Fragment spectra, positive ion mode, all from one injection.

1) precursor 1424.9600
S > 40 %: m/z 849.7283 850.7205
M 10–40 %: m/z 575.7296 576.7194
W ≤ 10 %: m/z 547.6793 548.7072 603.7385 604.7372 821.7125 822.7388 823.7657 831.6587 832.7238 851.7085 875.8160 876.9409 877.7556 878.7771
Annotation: Best ion formula, uncertain: C77H142NaO17P2+. The selected precursor is its M+1 isotope peak. It comes off at 66.3 min.

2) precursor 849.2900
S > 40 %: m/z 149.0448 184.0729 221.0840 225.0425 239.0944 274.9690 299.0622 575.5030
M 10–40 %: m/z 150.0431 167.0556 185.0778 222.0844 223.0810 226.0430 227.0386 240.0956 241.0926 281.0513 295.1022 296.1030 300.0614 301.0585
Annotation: Unknown. It comes off at 66.8 min.

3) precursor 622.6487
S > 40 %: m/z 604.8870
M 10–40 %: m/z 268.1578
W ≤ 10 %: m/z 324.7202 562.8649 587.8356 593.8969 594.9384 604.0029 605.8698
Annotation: Best ion formula, uncertain: C41H84NO2+. A better scan would help confirm this. It comes off at 66.1 min.

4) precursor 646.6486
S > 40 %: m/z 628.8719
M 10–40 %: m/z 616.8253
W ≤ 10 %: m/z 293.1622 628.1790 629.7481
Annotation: Best ion formula, uncertain: C43H84NO2+. A better scan would help confirm this. Much of the strong signal is not assigned to this ion. It comes off at 66.7 min.

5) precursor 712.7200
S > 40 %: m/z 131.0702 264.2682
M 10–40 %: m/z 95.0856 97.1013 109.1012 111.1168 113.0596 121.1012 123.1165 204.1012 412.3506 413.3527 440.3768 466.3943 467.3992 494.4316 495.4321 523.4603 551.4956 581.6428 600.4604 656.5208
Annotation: By mass alone: 123.1165 C9H15+, 121.1012 C9H13+, 111.1168 C8H15+, 109.1012 C8H13+, 97.1013 C7H13+, 95.0856 C7H11+. It comes off at 66.5 min.

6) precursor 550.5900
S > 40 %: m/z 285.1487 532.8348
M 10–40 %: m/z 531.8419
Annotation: Best ion formula, uncertain: C37H76NO+. A better scan would help confirm this. It comes off at 66.4 min.

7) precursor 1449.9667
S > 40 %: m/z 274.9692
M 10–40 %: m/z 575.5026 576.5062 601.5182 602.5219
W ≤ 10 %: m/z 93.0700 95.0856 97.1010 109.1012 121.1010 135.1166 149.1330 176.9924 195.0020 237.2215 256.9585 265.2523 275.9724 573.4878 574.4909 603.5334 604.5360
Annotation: Best ion formula, uncertain: C79H144NaO17P2+. It comes off at 66.1 min.
Annotated peaks: 95.0856 C7H11+; 121.1010 C9H13+; 256.9585 C3H8NaO8P2+; 274.9692 C3H10NaO9P2+

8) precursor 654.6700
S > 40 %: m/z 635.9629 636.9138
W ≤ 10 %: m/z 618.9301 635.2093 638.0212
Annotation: Likely inorganic or metal-containing ion. It comes off at 66.5 min.

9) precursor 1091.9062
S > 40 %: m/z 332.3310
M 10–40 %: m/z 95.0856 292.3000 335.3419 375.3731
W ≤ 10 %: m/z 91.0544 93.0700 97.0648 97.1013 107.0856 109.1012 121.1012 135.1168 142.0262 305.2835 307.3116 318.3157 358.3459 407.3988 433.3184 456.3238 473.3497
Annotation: By mass alone: 135.1168 C10H15+, 121.1012 C9H13+, 109.1012 C8H13+, 107.0856 C8H11+, 97.1013 C7H13+, 95.0856 C7H11+, 93.0700 C7H9+. It comes off at 66.8 min.

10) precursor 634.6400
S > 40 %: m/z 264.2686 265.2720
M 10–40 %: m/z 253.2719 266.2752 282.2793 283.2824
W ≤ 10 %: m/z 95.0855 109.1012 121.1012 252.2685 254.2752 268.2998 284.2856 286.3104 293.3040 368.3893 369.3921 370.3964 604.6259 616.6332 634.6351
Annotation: Best ion formula, uncertain: C42H82NO2+. The selected precursor is its M+2 isotope peak. It comes off at 66.0 min.

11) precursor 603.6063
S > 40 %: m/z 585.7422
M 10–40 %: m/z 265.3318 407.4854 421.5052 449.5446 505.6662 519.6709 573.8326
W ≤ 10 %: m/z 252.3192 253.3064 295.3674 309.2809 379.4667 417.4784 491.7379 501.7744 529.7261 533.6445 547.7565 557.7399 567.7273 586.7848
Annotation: Likely inorganic or metal-containing ion. It comes off at 65.9 min.

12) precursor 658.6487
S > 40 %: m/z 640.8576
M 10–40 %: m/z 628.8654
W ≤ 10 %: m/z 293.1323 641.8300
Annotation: Composition C44H84NO2+; not identified further. A better scan would help confirm this. Much of the strong signal is not assigned to this ion. It comes off at 65.8 min.

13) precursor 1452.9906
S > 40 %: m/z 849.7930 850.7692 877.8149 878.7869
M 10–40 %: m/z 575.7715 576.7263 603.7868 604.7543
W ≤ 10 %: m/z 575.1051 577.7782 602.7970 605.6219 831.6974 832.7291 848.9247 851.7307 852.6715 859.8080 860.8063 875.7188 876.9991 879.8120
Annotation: Best ion formula, uncertain: C79H146NaO17P2+. The selected precursor is its M+1 isotope peak. It comes off at 66.7 min.

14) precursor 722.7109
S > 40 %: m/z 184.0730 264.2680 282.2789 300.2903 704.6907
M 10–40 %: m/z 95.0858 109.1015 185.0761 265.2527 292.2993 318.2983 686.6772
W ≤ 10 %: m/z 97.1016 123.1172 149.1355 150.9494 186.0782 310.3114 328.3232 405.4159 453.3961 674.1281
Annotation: By mass alone: 123.1172 C9H15+, 109.1015 C8H13+, 97.1016 C7H13+, 95.0858 C7H11+. It comes off at 66.7 min.

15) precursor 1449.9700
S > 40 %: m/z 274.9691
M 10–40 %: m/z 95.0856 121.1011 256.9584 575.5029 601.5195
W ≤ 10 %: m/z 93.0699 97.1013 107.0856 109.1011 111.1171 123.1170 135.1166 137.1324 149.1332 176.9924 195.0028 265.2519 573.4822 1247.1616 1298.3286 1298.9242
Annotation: Best ion formula, uncertain: C79H144NaO17P2+. It comes off at 66.2 min.
Annotated peaks: 95.0856 C7H11+; 97.1013 C7H13+; 109.1011 C8H13+; 121.1011 C9H13+; 135.1166 C10H15+; 176.9924 C3H7NaO5P+; 195.0028 C3H9NaO6P+; 256.9584 C3H8NaO8P2+; 265.2519 C18H33O+; 274.9691 C3H10NaO9P2+

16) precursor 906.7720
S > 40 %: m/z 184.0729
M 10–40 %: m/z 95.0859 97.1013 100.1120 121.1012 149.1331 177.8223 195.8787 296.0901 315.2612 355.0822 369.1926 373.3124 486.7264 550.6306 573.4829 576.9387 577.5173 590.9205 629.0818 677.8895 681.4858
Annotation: Likely siloxane background ion. A better scan would help confirm this. It comes off at 66.4 min.

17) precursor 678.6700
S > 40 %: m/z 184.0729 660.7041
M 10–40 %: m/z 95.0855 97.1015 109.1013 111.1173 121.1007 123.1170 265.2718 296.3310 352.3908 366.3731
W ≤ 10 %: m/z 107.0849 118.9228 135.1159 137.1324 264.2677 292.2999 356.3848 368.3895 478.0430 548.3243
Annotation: By mass alone: 137.1324 C10H17+, 123.1170 C9H15+, 121.1007 C9H13+, 111.1173 C8H15+, 109.1013 C8H13+, 107.0849 C8H11+, 97.1015 C7H13+, 95.0855 C7H11+. It comes off at 65.9 min.

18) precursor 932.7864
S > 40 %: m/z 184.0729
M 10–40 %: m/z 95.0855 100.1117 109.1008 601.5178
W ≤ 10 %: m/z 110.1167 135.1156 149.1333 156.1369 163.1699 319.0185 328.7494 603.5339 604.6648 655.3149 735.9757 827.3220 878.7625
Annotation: By mass alone: 149.1333 C11H17+, 109.1008 C8H13+, 100.1117 C6H14N+, 95.0855 C7H11+. It comes off at 66.4 min.

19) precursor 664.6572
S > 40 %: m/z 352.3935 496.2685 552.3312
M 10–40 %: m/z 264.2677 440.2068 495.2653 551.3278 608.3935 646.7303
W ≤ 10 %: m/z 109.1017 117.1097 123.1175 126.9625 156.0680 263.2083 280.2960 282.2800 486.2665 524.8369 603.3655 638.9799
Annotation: Best ion formula, uncertain: C43H86NO3+. It comes off at 66.7 min.

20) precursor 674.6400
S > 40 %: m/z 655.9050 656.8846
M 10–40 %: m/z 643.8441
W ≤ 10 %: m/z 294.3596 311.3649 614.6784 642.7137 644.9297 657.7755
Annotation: Likely inorganic or metal-containing ion. It comes off at 66.6 min.

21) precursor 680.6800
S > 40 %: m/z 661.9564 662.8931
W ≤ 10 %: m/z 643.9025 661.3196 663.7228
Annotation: Likely inorganic or metal-containing ion. It comes off at 66.4 min.

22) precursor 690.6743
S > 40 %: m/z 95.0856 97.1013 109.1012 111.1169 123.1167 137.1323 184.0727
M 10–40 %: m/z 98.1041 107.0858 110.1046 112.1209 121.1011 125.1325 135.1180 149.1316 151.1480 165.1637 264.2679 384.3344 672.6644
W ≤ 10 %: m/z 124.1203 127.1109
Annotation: Neutral losses: H2O to 672.6644. Tentative formulas, best first: C45H88NO3+ (76% of fragment height). Top candidate: [M+H]+ of C45H87NO3. If C45H88NO3+: fragments: 672.6644 C45H86NO2+, 264.2679 C18H34N+, 165.1637 C12H21+, 151.1480 C11H19+, 149.1316 C11H17+, 137.1323 C10H17+, 127.1109 C8H15O+, 125.1325 C9H17+, 123.1167 C9H15+, 121.1011 C9H13+, 111.1169 C8H15+, 109.1012 C8H13+, 107.0858 C8H11+, 97.1013 C7H13+, 95.0856 C7H11+. It comes off at 66.7 min.

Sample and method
Source: Homo sapiens
Mass spectrometer: LTQ Orbitrap Velos
Preparation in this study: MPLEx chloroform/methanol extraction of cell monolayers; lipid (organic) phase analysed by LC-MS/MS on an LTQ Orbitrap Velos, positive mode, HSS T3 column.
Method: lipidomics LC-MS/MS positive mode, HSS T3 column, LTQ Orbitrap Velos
Material: primary human airway epithelial cells
Treatment: mock infection
Time: 0 h
Title: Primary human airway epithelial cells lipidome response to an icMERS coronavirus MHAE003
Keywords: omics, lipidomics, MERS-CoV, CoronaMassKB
